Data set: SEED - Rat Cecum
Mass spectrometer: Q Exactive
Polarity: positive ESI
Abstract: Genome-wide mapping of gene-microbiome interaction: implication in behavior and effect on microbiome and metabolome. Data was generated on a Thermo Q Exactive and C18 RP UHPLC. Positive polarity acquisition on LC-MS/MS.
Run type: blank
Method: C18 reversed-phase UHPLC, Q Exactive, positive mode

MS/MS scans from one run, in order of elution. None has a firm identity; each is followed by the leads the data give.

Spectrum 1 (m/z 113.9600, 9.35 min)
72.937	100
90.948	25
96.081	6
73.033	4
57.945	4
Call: Reads as inorganic or metal-containing ion. This scan alone may not settle the call. Estimated probability 0.78.

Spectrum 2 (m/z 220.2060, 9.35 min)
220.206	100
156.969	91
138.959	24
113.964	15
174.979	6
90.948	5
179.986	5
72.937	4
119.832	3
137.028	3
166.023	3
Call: Reads as inorganic or metal-containing ion. Estimated probability 0.80.

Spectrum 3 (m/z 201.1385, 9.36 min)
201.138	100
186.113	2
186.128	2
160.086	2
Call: Best ion formula, uncertain: C13H17N2+.

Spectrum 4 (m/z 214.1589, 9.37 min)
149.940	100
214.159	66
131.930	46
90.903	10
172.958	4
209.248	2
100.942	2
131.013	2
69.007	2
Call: Reads as inorganic or metal-containing ion. Estimated probability 0.80.

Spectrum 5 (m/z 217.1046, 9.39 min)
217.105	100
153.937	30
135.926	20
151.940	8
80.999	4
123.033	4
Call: Reads as inorganic or metal-containing ion. This scan alone may not settle the call. Estimated probability 0.78.

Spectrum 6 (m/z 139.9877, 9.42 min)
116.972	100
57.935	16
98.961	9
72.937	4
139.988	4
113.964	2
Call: Reads as inorganic or metal-containing ion. Estimated probability 0.80.

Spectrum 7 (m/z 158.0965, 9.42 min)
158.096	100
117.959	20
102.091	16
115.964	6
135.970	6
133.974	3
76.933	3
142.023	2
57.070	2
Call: Reads as inorganic or metal-containing ion. This scan alone may not settle the call. Estimated probability 0.78.

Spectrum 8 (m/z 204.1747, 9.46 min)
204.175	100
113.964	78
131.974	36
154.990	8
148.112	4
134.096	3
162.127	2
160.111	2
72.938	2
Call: Best ion formula, uncertain: C14H22N+. This scan alone may not settle the call. Some main peaks are unassigned, so the spectrum may be mixed.

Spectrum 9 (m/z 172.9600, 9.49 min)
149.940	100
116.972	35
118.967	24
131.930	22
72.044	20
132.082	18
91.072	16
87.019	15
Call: Reads as inorganic or metal-containing ion. Estimated probability 0.80.

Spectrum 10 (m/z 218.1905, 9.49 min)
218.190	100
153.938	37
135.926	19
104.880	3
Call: Best ion formula, uncertain: C15H24N+.

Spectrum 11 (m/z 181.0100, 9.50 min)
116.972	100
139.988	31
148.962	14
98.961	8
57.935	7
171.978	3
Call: Reads as inorganic or metal-containing ion. Estimated probability 0.80.

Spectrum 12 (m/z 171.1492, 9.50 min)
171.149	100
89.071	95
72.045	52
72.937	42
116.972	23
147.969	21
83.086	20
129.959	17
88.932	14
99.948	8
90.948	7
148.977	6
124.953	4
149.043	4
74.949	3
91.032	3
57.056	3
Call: C9H19N2O+; most likely C9H18N2O as [M+H]+. No structure assigned. This scan alone may not settle the call. Estimated probability 0.89.
Peak assignments: 72.045 C3H6NO+ loss of C6H13N; 83.086 C6H11+ loss of C3H8N2O; 89.071 C3H9N2O+ loss of C6H10; 171.149 C9H19N2O+ precursor
Chance of each structure for C9H18N2O [M+H]+: 3-Cyclohexyl-1,1-dimethylurea, CN(C)C(=O)NC1CCCCC1: 21%; not listed: 79%

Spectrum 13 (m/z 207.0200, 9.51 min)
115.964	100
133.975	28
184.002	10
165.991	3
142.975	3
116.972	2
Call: Reads as inorganic or metal-containing ion. This scan alone may not settle the call. Estimated probability 0.78.

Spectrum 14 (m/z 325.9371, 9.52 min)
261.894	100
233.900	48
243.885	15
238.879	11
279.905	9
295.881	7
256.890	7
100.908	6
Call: Reads as inorganic or metal-containing ion. Estimated probability 0.80.

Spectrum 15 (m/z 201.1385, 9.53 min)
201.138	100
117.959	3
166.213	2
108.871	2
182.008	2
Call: Best ion formula, uncertain: C13H17N2+. This scan alone may not settle the call.
